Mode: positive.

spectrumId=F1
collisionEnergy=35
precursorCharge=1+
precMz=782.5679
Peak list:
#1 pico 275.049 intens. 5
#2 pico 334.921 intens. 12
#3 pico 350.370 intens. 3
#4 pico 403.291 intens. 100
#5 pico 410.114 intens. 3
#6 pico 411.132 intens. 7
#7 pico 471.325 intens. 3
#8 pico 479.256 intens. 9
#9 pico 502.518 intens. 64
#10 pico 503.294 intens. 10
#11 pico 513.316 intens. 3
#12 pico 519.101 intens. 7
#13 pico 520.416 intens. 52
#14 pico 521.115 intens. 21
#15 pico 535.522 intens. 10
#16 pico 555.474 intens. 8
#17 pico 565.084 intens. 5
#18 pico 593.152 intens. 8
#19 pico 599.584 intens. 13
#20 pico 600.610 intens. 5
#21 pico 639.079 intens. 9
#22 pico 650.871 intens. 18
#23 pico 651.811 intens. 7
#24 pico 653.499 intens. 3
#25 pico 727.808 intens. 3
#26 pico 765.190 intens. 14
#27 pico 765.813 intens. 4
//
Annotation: Tentative composition C44H81NO8P+. A better scan would help confirm this. RT 4434 s.

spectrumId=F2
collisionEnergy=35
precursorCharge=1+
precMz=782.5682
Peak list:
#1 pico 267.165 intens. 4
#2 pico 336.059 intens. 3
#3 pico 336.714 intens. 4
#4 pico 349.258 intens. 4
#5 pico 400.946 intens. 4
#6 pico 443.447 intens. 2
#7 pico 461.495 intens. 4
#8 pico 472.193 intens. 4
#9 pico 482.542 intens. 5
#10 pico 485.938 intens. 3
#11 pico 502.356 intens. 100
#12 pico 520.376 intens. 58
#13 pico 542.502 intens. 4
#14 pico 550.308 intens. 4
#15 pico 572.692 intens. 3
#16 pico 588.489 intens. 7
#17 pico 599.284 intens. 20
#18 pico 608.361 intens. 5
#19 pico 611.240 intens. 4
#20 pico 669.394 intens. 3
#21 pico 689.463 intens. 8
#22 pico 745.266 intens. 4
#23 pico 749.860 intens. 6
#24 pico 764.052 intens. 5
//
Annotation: Likely the lipid PC 36:4 (C44H80NO8P, [M+H]+). RT 4436 s.
Peak formulas, by exact mass: m/z 502.356 C31H51O3P+• | m/z 520.376 C27H55NO6P+

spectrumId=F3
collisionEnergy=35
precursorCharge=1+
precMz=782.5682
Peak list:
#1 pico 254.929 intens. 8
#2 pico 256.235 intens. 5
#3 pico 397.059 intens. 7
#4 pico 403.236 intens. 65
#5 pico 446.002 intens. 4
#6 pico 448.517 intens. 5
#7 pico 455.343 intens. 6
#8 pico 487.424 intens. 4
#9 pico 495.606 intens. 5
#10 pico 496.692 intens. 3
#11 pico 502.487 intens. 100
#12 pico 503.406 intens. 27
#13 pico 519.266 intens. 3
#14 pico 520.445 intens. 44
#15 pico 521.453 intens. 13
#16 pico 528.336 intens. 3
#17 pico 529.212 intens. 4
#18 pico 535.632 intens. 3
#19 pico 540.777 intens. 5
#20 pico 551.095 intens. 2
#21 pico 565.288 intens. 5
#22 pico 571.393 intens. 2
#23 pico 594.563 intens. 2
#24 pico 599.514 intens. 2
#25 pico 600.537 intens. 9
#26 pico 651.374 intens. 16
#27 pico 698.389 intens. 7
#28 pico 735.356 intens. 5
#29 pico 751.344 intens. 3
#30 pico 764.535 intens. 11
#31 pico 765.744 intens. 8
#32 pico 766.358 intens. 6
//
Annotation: Tentatively the lipid PC 36:4 (C44H80NO8P, [M+H]+). A better scan would help confirm this. RT 4436 s.
Peak formulas, by exact mass: m/z 403.236 C23H33NO5+• | m/z 600.537 C39H70NO3+ | m/z 764.535 C44H77O8P+•

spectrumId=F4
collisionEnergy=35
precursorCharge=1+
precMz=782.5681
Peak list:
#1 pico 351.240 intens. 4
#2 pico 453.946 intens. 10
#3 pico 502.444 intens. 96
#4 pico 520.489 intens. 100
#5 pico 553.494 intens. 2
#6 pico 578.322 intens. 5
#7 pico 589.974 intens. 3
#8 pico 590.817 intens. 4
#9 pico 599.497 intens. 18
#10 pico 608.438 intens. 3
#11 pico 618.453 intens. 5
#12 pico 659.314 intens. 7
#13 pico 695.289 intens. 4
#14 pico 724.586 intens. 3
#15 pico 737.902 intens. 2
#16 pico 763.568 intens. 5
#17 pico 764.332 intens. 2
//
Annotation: Tentatively the lipid PC 36:4 (C44H80NO8P, [M+H]+). A better scan would help confirm this. RT 4438 s.
Peak formulas, by exact mass: m/z 520.489 C37H62N+

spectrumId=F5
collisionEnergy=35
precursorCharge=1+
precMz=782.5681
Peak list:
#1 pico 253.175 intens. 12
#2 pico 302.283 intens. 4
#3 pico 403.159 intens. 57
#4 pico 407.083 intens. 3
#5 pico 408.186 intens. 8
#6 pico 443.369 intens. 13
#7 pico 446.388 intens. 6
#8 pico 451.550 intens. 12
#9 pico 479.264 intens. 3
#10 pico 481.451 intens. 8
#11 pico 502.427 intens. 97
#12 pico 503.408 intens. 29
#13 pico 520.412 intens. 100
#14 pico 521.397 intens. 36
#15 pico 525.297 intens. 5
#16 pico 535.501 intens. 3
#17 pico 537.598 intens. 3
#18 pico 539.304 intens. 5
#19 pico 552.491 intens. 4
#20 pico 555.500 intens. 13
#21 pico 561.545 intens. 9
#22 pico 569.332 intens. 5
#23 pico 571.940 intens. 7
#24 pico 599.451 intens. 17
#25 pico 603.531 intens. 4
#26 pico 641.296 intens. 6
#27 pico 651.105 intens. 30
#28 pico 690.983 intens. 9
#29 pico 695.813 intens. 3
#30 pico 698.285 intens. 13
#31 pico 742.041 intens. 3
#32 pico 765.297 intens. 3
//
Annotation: Tentatively the lipid PC 36:4 (C44H80NO8P, [M+H]+). A better scan would help confirm this. RT 4438 s.
Peak formulas, by exact mass: m/z 302.283 C21H36N+ | m/z 502.427 C32H56NO3+ | m/z 503.408 C32H55O4+ | m/z 520.412 C28H59NO5P+ | m/z 521.397 C28H58O6P+ | m/z 525.297 C28H46O7P+ | m/z 555.500 C34H67O5+

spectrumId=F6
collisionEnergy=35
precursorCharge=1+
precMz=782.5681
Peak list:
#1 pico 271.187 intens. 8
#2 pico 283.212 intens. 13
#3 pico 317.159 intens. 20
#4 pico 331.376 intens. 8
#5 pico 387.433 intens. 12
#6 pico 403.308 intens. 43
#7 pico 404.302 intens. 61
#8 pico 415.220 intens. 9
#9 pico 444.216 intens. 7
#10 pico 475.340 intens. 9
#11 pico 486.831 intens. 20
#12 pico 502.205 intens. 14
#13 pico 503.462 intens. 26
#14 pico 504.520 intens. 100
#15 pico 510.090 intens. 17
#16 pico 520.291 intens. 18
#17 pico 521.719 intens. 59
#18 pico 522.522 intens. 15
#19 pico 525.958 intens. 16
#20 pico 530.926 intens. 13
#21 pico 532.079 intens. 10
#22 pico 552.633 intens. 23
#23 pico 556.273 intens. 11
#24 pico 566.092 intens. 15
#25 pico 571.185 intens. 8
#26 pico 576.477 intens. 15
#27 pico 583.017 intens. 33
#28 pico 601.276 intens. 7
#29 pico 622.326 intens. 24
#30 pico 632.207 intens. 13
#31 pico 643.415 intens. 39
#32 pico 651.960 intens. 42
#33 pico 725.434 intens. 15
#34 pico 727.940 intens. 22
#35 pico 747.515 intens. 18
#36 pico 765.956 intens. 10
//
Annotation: Tentative composition C44H81NO8P+. Some main peaks are unassigned, so the spectrum may be mixed. RT 4441 s.

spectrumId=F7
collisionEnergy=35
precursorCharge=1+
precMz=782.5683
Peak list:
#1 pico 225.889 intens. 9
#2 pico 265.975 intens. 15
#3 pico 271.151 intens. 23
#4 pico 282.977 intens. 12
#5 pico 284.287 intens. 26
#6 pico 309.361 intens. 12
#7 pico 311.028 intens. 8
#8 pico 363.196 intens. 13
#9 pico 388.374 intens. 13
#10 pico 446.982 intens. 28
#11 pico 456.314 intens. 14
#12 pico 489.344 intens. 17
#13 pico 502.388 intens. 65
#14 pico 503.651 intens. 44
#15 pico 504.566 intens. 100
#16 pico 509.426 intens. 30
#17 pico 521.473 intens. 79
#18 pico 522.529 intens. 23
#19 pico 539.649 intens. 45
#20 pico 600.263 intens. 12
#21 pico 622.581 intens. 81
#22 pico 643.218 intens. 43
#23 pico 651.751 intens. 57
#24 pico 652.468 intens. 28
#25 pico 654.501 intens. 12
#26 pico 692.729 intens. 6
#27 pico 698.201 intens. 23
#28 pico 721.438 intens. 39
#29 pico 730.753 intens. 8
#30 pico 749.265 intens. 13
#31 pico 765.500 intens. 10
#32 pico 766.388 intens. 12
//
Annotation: Tentative composition C44H81NO8P+. RT 4444 s.

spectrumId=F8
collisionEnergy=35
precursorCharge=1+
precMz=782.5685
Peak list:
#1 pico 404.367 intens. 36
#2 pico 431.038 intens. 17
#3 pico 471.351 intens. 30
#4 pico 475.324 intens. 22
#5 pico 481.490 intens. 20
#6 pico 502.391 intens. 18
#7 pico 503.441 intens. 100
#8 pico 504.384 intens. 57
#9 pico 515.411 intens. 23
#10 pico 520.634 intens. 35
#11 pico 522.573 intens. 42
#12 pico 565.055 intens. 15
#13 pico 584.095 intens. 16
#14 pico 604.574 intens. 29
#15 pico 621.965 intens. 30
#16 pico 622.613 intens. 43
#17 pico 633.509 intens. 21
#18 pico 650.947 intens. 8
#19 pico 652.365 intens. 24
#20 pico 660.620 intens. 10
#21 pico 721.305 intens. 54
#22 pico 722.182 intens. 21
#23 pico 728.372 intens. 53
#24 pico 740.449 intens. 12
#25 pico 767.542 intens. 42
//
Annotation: Tentative composition C44H81NO8P+. RT 4447 s.

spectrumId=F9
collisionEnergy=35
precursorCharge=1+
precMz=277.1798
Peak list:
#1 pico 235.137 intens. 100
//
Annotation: Tentative composition C17H25O3+. A better scan would help confirm this. Some main peaks are unassigned, so the spectrum may be mixed. RT 4448 s.

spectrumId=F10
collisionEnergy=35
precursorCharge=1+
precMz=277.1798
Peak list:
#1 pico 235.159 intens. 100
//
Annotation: Tentative composition C17H25O3+. A better scan would help confirm this. Some main peaks are unassigned, so the spectrum may be mixed. RT 4450 s.

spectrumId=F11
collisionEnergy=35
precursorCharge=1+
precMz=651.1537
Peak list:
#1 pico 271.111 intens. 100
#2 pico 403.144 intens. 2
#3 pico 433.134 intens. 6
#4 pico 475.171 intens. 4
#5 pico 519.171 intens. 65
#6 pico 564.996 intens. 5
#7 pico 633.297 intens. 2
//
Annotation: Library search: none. Tentative formulas, best first: C27H32NaO17+, score 0.79. The first would be C27H32O17 as [M+Na]+. Under C27H32NaO17+: peaks explained: 433.134 C18H25O12+, 271.111 C20H15O+. RT 4450 s.

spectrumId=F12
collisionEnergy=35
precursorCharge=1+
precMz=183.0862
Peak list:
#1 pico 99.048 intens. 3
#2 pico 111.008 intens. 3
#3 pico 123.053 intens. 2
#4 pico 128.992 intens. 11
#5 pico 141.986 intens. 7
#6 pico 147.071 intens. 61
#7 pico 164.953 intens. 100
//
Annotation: Tentative composition C6H15O6+. Some main peaks are unassigned, so the spectrum may be mixed. RT 4454 s.

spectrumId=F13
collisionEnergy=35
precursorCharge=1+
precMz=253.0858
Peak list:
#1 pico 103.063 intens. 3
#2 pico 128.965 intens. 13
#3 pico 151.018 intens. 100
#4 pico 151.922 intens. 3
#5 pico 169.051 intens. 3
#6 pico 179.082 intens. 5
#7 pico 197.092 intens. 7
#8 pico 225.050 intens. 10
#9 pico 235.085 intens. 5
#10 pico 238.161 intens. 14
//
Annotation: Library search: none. Tentative formulas, best first: C16H13O3+, score 0.64. RT 4457 s.

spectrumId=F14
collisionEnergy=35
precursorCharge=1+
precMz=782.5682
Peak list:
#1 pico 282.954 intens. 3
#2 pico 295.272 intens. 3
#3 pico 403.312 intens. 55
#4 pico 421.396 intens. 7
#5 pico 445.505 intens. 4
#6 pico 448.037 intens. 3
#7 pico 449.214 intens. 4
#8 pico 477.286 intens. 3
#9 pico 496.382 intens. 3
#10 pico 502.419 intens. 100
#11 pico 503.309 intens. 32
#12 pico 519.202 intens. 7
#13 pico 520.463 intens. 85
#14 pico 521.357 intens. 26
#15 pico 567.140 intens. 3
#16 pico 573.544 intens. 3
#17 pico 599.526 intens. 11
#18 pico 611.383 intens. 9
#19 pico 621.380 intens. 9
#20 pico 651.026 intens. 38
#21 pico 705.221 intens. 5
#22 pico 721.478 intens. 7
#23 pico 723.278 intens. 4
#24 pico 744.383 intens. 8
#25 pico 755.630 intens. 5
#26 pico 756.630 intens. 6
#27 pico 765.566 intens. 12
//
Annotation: Tentative composition C44H81NO8P+. RT 4461 s.
Peak formulas, by exact mass: m/z 765.566 C44H80NO7P+•

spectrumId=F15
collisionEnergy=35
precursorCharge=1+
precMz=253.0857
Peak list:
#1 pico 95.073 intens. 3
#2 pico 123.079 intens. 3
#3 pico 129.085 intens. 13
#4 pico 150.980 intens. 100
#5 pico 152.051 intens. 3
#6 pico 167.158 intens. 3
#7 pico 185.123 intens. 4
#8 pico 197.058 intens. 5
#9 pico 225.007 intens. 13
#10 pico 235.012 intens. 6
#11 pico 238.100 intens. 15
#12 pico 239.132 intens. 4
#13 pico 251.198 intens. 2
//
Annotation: Tentative composition C16H13O3+. A better scan would help confirm this. Some main peaks are unassigned, so the spectrum may be mixed. RT 4462 s.

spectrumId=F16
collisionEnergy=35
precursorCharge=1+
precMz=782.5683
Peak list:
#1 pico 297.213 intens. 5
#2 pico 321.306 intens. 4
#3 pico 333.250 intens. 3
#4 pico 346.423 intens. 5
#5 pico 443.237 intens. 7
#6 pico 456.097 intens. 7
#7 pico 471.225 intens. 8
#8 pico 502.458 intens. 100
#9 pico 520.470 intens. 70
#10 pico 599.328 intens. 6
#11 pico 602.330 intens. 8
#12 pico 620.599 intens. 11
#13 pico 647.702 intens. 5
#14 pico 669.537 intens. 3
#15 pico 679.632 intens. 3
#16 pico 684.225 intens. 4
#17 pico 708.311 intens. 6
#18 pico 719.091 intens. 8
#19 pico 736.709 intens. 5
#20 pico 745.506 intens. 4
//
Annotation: Likely the lipid PC 36:4 (C44H80NO8P, [M+H]+). RT 4464 s.
Peak formulas, by exact mass: m/z 520.470 C33H62NO3+ | m/z 620.599 C40H78NO3+

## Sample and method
Listed for the study as a whole: Petroselinum crispum, blank sample
MS platform: LTQ-FT (Thermo Fisher Scientific)
This injection: cultivar: Paramount; tissue: shoot; treatment: greenhouse grown, 34S labeled; organism: Petroselinum crispum
Title: LC-MS analysis of parsley
